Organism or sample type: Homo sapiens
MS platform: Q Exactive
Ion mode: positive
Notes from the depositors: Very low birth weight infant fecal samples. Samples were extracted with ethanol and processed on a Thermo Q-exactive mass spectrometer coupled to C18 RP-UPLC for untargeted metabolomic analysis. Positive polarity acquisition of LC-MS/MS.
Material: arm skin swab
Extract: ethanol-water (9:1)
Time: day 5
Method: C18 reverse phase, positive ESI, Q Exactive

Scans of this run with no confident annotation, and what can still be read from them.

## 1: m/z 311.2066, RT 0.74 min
# weak
59.0497 [C3H7O+] 67.0345 69.0338 [C4H5O+] 73.0060 73.0432 84.0528 87.0442 [C4H7O2+] 99.0440 [C5H7O2+] 101.0599 [C5H9O2+] 117.0910 [C6H13O2+] 121.0292 [C7H5O2+] 127.0758 [C7H11O2+] 136.8339 141.0915 [C8H13O2+] 159.1019 [C8H15O3+] 169.0495 260.3057 267.9678
# strong
71.0496 [C4H7O+] 83.0495 [C5H7O+]
Result: Ion formula probably C14H31O7+. Confidence 0.64.
Possible structures for C14H30O7 [M+H]+ (probability): 0.15 CC(O)COCC(CO)(COCC(C)O)COCC(C)O | 0.85 none of these

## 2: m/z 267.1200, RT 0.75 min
# weak
55.0545 [C4H7+] 57.0342 [C3H5O+] 75.0446 [C3H7O2+] 87.0446 [C4H7O2+] 95.0495 [C6H7O+] 97.0651 [C6H9O+] 99.0441 [C5H7O2+] 107.9512 109.0647 [C7H9O+] 115.0754 [C6H11O2+] 115.8894 117.0915 [C6H13O2+] 179.9945 182.2010 209.0795 [C9H14NaO4+] 245.0326
# strong
59.0497 [C3H7O+] 267.1204 [C12H20NaO5+ precursor]
Result: C12H20NaO5+; most likely C12H20O5 as [M+Na]+. No structure assigned. This scan alone may not settle the call. Confidence 0.74.

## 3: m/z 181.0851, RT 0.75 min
# weak
59.0497 [C3H7O+] 69.0339 [C4H5O+] 71.0496 [C4H7O+] 103.0755 107.0856 [C8H11+] 108.0446 109.0651 [C7H9O+] 111.0444 [C6H7O2+] 111.0805 [C7H11O+] 111.9685 137.0599 [C8H9O2+]
# strong
93.0699 [C7H9+] 95.0492 [C6H7O+] 99.0442 [C5H7O2+] 121.0648 [C8H9O+] 123.0436 [C7H7O2+] 135.0807 [C9H11O+] 136.0759 139.0758 [C8H11O2+] 163.0758 [C10H11O2+] 164.0705 181.0849 [C10H13O3+ precursor]
Result: Ion formula probably C10H13O3+. This scan alone may not settle the call. Confidence 0.86.
